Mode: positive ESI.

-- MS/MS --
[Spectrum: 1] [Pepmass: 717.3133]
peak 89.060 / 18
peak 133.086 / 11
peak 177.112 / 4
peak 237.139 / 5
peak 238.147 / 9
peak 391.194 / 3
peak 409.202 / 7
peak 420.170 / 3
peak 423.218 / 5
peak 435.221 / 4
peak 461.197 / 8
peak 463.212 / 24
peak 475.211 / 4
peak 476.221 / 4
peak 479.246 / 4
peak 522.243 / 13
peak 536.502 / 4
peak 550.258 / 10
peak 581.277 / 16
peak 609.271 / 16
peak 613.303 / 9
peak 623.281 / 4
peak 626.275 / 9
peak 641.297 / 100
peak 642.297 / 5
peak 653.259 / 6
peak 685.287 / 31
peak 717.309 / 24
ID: Precursor loses CH4O to 685.287. Low-mass fragments fit 133.086 C6H13O3+, 89.060 C4H9O2+. Commonly read as 89.060 (polyethylene glycol unit), though other structures fit. CE 27.5.

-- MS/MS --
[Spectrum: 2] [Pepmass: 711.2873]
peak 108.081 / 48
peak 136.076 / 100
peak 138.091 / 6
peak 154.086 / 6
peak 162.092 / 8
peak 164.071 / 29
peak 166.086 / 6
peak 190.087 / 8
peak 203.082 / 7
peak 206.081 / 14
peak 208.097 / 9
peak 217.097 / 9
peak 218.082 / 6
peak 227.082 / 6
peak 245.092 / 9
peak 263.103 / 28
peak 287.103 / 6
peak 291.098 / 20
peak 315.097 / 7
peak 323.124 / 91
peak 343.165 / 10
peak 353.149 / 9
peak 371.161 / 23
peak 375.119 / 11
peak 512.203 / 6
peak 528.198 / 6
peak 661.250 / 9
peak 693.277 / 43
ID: Precursor loses H2O to 693.277. Low-mass fragments fit 154.086 C8H12NO2+, 138.091 C8H12NO+, 136.076 C8H10NO+, 108.081 C7H10N+. Commonly read as 136.076 (tyrosine immonium), though other structures fit. Candidate ion formulas, none certain: C35H43N4O12+ (100% of fragment height). CE 27.5.

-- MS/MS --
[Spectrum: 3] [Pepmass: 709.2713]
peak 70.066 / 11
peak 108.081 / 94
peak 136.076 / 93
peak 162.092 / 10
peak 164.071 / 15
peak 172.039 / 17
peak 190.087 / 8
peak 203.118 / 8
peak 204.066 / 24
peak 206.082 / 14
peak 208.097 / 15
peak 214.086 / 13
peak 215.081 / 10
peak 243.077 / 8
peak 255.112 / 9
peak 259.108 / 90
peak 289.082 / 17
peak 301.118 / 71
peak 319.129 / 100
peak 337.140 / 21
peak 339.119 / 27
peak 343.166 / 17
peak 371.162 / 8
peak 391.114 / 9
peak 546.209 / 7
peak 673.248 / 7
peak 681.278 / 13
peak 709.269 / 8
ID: Precursor loses CO to 681.278. Low-mass fragments fit 136.076 C8H10NO+, 108.081 C7H10N+. Commonly read as 136.076 (tyrosine immonium), though other structures fit. Candidate ion formulas, none certain: C35H41N4O12+ (94% of fragment height). CE 27.5.

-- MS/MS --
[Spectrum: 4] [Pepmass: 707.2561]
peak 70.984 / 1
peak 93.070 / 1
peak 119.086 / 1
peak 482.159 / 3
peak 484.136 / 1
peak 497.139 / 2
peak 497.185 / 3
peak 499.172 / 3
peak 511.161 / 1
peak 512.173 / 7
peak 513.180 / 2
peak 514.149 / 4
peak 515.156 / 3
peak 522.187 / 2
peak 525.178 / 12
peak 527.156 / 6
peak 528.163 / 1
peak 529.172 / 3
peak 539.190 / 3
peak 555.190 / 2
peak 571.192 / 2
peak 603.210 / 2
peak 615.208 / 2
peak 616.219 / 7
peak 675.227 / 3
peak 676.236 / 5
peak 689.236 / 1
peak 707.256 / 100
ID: Low-mass fragments fit 119.086 C9H11+, 93.070 C7H9+. Candidate ion formulas, none certain: C35H39N4O12+ (90% of fragment height). CE 27.5.

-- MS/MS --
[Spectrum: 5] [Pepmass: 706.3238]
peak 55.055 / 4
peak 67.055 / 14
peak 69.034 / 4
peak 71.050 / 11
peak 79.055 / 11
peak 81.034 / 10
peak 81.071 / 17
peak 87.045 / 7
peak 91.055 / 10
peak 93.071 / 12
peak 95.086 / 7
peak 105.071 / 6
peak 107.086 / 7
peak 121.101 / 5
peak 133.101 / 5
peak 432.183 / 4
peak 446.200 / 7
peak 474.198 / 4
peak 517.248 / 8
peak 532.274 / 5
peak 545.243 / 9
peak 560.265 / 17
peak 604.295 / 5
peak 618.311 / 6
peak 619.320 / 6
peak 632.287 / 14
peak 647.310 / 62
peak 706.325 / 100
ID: Precursor loses C6H10O4 to 560.265. Low-mass fragments fit 133.101 C10H13+, 121.101 C9H13+, 107.086 C8H11+, 105.071 C8H9+, 95.086 C7H11+, 93.071 C7H9+, 87.045 C4H7O2+. CE 27.5.

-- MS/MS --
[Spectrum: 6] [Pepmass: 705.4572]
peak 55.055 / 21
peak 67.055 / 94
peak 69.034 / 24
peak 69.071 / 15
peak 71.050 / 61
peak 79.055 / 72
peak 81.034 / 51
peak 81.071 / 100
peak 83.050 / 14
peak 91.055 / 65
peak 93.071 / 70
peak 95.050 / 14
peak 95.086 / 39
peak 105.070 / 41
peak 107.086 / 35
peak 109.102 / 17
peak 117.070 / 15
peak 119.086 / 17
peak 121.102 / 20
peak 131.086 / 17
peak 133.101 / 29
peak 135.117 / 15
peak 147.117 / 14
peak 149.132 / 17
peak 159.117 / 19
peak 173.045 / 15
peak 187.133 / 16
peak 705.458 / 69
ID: Low-mass fragments fit 173.045 C7H9O5+, 159.117 C12H15+, 149.132 C11H17+, 147.117 C11H15+, 135.117 C10H15+, 133.101 C10H13+, 131.086 C10H11+, 121.102 C9H13+, 119.086 C9H11+, 117.070 C9H9+, 109.102 C8H13+, 107.086 C8H11+, 105.070 C8H9+, 95.086 C7H11+, 95.050 C6H7O+, 93.071 C7H9+, 91.055 C7H7+, 83.050 C5H7O+. Commonly read as 91.055 (benzyl or tropylium), though other structures fit. CE 27.5.

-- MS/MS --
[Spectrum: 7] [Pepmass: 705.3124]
peak 67.055 / 21 C5H7+
peak 69.034 / 9 C4H5O+
peak 81.034 / 18 C5H5O+
peak 81.071 / 16 C6H9+
peak 85.029 / 6 C4H5O2+
peak 93.071 / 8 C7H9+
peak 95.050 / 7 C6H7O+
peak 95.086 / 12 C7H11+
peak 97.029 / 6 C5H5O2+
peak 105.070 / 6 C8H9+
peak 107.086 / 10 C8H11+
peak 109.029 / 19 C6H5O2+
peak 109.065 / 6 C7H9O+
peak 109.102 / 47 C8H13+
peak 119.086 / 5 C9H11+
peak 125.096 / 12 C8H13O+
peak 127.039 / 9 C6H7O3+
peak 131.086 / 6 C10H11+
peak 137.096 / 100 C9H13O+
peak 155.107 / 6 C9H15O2+
peak 165.091 / 88 C10H13O2+
peak 174.067 / 9
peak 189.091 / 19 C12H13O2+
peak 201.091 / 7 C13H13O2+
peak 201.112 / 8 C10H17O4+
peak 219.102 / 58 C13H15O3+
peak 309.134 / 29 C16H21O6+
peak 327.144 / 7 C16H23O7+
ID: Tentative composition C36H49O14+. CE 27.5.

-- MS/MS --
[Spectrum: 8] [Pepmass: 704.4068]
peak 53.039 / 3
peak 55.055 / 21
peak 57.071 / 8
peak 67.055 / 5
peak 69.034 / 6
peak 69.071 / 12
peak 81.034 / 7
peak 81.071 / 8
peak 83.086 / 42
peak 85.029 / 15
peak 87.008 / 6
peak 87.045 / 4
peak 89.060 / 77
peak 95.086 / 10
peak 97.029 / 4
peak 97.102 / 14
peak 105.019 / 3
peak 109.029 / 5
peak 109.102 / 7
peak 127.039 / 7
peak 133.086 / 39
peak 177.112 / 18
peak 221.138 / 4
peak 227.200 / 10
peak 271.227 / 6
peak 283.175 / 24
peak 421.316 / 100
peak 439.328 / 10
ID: Low-mass fragments fit 133.086 C6H13O3+, 127.039 C6H7O3+, 109.102 C8H13+, 97.102 C7H13+, 95.086 C7H11+, 89.060 C4H9O2+, 87.008 C3H3O3+. Commonly read as 133.086 (polyethylene glycol unit), 89.060 (polyethylene glycol unit), though other structures fit. CE 27.5.

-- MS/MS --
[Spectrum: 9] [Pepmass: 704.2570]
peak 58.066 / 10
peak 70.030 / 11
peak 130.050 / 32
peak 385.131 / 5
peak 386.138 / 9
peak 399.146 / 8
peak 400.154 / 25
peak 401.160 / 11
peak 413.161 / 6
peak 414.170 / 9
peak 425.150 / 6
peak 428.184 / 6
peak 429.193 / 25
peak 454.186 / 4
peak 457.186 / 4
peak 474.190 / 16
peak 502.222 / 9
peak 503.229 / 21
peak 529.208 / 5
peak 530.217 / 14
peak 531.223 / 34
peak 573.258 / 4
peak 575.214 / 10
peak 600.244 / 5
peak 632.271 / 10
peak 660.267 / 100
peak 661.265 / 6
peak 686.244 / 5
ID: Precursor loses CO2 to 660.267. Low-mass fragments fit 130.050 C5H8NO3+. Candidate ion formulas, none certain: C34H42NO15+ (88% of fragment height). CE 27.5.

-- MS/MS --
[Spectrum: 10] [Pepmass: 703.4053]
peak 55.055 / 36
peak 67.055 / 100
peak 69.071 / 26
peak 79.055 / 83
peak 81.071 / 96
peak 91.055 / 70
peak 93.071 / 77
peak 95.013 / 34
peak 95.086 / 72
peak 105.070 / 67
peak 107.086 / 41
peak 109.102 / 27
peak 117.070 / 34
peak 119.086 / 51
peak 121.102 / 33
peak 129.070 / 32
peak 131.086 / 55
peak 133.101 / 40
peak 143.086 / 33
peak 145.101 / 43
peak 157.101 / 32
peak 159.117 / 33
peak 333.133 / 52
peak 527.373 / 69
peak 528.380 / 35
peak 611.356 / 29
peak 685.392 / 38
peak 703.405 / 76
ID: Precursor loses C6H8O6 to 527.373. Low-mass fragments fit 159.117 C12H15+, 157.101 C12H13+, 145.101 C11H13+, 143.086 C11H11+, 133.101 C10H13+, 131.086 C10H11+, 129.070 C10H9+, 121.102 C9H13+, 119.086 C9H11+, 117.070 C9H9+, 109.102 C8H13+, 107.086 C8H11+, 105.070 C8H9+, 95.086 C7H11+, 95.013 C5H3O2+, 93.071 C7H9+, 91.055 C7H7+. Commonly read as 91.055 (benzyl or tropylium), though other structures fit. CE 27.5.

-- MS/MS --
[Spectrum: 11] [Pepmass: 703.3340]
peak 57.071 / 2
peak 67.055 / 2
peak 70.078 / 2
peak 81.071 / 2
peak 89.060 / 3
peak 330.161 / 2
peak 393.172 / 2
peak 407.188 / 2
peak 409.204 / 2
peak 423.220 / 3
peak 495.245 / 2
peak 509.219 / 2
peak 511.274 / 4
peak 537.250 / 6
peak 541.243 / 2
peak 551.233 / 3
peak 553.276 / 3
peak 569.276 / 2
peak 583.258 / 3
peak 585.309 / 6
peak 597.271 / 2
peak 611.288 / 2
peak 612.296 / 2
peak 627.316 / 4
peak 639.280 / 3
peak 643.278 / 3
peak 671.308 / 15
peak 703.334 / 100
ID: Precursor loses CH4O to 671.308. CE 27.5.

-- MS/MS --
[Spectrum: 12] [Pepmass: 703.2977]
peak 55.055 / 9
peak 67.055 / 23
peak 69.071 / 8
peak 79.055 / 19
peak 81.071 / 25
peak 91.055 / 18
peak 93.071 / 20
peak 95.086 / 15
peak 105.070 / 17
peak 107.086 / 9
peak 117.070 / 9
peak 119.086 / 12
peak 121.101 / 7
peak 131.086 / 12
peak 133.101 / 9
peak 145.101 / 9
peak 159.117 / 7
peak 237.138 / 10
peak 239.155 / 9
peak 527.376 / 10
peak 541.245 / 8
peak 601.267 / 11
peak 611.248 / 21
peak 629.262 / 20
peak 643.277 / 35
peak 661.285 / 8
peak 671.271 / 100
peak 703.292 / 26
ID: Precursor loses CH4O to 671.271, C2H4O2 to 643.277. Low-mass fragments fit 159.117 C12H15+, 145.101 C11H13+, 133.101 C10H13+, 131.086 C10H11+, 121.101 C9H13+, 119.086 C9H11+, 117.070 C9H9+, 107.086 C8H11+, 105.070 C8H9+, 95.086 C7H11+, 93.071 C7H9+, 91.055 C7H7+. Commonly read as 91.055 (benzyl or tropylium), though other structures fit. CE 27.5.

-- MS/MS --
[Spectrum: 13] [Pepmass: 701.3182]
peak 409.201 / 2 C25H29O5+
peak 421.203 / 1 C27H25N4O+
peak 423.220 / 6
peak 435.221 / 1
peak 437.238 / 5
peak 438.245 / 2
peak 463.215 / 2 C29H27N4O2+
peak 465.229 / 1
peak 475.213 / 1
peak 480.217 / 1 C31H30NO4+
peak 491.198 / 2 C31H27N2O4+
peak 493.227 / 2 C35H29N2O+
peak 507.245 / 2
peak 523.275 / 5 C37H35N2O+
peak 524.286 / 2
peak 551.271 / 3 C26H39N4O9+
peak 577.247 / 2 C36H35NO6+•
peak 578.253 / 1
peak 579.262 / 5
peak 609.273 / 1 C35H37N4O6+ (C3H8O3 lost)
peak 610.275 / 2 C32H40N3O9+ (C6H5N lost)
peak 611.287 / 7 C35H39N4O6+ (C3H6O3 lost)
peak 637.266 / 2 C36H37N4O7+ (C2H8O2 lost)
peak 651.282 / 11 C37H39N4O7+ (CH6O2 lost)
peak 655.280 / 3
peak 669.293 / 23 C37H41N4O8+ (CH4O lost)
peak 670.299 / 4 C37H42N4O8+•
peak 701.319 / 100 precursor
ID: C38H45N4O9+; most likely C38H44N4O9 as [M+H]+. No structure assigned. CE 27.5.

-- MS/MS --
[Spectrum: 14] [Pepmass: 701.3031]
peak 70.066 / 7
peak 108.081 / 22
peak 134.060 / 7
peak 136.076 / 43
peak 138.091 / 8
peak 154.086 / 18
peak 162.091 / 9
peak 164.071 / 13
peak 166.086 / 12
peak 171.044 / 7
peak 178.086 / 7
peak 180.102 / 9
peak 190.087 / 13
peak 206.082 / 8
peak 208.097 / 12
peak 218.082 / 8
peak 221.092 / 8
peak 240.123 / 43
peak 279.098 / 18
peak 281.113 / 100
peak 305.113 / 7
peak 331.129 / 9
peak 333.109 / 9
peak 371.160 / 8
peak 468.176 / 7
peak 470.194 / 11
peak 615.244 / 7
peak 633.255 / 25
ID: Low-mass fragments fit 154.086 C8H12NO2+, 138.091 C8H12NO+, 136.076 C8H10NO+, 108.081 C7H10N+. Commonly read as 136.076 (tyrosine immonium), though other structures fit. Candidate ion formulas, none certain: C34H45N4O12+ (100% of fragment height). CE 27.5.

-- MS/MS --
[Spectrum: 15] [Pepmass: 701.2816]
peak 81.071 / 5 C6H9+
peak 263.119 / 4 C17H15N2O+
peak 397.202 / 6 C24H29O5+
peak 425.197 / 8
peak 461.200 / 5
peak 462.168 / 7
peak 480.216 / 5
peak 482.233 / 8 C31H32NO4+
peak 483.239 / 8
peak 494.197 / 9 C31H28NO5+
peak 511.233 / 10 C29H35O8+
peak 512.242 / 18
peak 521.219 / 6 C31H29N4O4+
peak 553.244 / 5
peak 554.260 / 5
peak 567.224 / 7
peak 577.211 / 5
peak 581.238 / 15 C32H37O10+
peak 599.249 / 8 C30H37N3O10+•
peak 608.226 / 11 C31H34N3O10+ (C6H7N lost)
peak 609.233 / 7 C31H35N3O10+•
peak 623.250 / 8 C35H35N4O7+ (C2H6O3 lost)
peak 626.237 / 20 C34H34N4O8+•
peak 627.247 / 19 C34H35N4O8+ (C3H6O2 lost)
peak 641.262 / 23 C35H37N4O8+ (C2H4O2 lost)
peak 651.245 / 12 C36H35N4O8+ (CH6O2 lost)
peak 669.257 / 57 C36H37N4O9+ (CH4O lost)
peak 701.281 / 100 precursor
ID: C37H41N4O10+; most likely C37H40N4O10 as [M+H]+. No structure assigned. CE 27.5.

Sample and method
Species named by the depositors: Ficus carica
Acquired on: Q Exactive
Project: Reference metabolome of Ficus carica, several tissues, redundant spectra removed
